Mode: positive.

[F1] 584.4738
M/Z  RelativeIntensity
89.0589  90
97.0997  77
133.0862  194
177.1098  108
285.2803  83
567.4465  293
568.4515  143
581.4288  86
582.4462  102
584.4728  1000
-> Likely formula C30H62O9 ([M+NH4]+, ion C30H66NO9+). Elutes at 456 s.

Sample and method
Listed for the study as a whole: Homo sapiens, environmental samples
Instrument: maXis
Preparation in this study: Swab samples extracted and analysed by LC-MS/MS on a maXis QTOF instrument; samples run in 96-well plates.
Sample metadata: material: house wall surface
Data set: Amazon skin and environmental samples
